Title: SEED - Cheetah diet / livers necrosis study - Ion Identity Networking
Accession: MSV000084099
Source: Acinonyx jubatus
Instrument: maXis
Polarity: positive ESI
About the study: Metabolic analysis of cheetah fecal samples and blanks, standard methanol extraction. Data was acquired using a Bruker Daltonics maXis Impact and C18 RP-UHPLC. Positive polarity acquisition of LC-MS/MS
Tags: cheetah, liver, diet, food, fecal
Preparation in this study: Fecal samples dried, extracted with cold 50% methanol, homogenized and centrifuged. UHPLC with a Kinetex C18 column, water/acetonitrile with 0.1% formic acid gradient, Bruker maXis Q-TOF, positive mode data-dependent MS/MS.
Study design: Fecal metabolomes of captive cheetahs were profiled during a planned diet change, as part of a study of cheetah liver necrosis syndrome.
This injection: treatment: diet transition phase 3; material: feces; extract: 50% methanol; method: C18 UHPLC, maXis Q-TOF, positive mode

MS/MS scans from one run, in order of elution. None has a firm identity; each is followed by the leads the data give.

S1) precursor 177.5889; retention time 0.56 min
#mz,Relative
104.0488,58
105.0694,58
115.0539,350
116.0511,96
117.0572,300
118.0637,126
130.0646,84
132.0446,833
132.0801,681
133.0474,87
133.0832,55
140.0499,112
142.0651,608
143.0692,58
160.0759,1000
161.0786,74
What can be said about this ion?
Formula: undetermined. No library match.

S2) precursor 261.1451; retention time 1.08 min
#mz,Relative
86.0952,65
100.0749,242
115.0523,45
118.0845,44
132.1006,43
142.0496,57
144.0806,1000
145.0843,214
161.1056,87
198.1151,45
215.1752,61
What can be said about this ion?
Ion formula probably C11H21N2O5+. This spectrum alone may not be enough to confirm it. (p = 0.75).
Peak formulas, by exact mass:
m/z 144.0806 C10H10N+
m/z 142.0496 C6H8NO3+
m/z 100.0749 C5H10NO+
Candidates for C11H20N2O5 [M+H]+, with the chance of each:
CC(=O)NCCCCC(=O)NC(C(=O)O)C(C)O (in silico), p=15%
none of these, p=85%

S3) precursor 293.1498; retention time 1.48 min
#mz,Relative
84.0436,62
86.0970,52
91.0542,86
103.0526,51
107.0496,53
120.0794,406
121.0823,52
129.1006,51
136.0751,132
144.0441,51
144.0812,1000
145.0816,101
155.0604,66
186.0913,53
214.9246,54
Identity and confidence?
By mass alone: 144.0812 C10H10N+, 107.0496 C7H7O+, 91.0542 C7H7+, 86.0970 C5H12N+. Formula: undetermined. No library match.

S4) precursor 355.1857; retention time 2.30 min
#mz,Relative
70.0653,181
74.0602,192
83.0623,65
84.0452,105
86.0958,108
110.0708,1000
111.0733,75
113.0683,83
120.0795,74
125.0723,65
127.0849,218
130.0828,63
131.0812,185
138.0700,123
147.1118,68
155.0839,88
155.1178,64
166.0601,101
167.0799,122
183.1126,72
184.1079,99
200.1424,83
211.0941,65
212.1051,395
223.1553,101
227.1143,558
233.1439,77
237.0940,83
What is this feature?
By mass alone: 155.1178 C8H15N2O+, 131.0812 C5H11N2O2+, 110.0708 C5H8N3+, 86.0958 C5H12N+, 74.0602 C3H8NO+, 70.0653 C4H8N+. Often a marker: 110.0708 (histidine immonium), 70.0653 (proline immonium); isomers are possible. Formula: undetermined. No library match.

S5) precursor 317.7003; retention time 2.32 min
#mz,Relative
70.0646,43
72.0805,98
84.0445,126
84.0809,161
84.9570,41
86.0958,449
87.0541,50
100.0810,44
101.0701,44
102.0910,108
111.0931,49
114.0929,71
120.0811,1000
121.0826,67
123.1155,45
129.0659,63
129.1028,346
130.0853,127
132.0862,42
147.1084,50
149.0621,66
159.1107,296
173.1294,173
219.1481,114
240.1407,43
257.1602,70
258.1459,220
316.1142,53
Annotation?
By mass alone: 102.0910 C5H12NO+, 86.0958 C5H12N+, 84.0809 C5H10N+, 84.0445 C4H6NO+, 72.0805 C4H10N+. Often a marker: 86.0958 (leucine or isoleucine immonium), 84.0809 (lysine or pipecolate immonium); isomers are possible. Formula: undetermined. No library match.

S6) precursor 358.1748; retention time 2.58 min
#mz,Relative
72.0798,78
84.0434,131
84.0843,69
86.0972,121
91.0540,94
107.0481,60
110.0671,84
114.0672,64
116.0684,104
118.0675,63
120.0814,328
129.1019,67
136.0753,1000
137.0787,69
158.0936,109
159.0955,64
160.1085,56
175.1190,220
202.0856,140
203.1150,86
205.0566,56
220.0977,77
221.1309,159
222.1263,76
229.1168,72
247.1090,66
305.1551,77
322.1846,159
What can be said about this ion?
By mass alone: 136.0753 C8H10NO+, 129.1019 C6H13N2O+, 91.0540 C7H7+. Often a marker: 136.0753 (tyrosine immonium); isomers are possible. Formula: undetermined. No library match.

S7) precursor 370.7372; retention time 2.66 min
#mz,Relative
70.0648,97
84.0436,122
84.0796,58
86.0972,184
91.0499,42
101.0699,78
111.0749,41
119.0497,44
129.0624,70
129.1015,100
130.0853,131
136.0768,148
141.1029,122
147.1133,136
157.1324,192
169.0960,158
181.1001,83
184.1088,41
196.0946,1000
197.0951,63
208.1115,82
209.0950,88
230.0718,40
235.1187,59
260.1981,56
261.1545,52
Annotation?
By mass alone: 147.1133 C6H15N2O2+, 70.0648 C4H8N+. Formula: undetermined. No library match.

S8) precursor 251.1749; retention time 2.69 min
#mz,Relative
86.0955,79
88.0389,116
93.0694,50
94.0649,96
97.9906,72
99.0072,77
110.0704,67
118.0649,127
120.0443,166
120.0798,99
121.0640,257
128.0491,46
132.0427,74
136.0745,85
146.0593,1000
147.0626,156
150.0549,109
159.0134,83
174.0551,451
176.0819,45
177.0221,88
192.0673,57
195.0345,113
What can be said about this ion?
By mass alone: 118.0649 C8H8N+, 94.0649 C6H8N+, 88.0389 C3H6NO2+. Formula: undetermined. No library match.
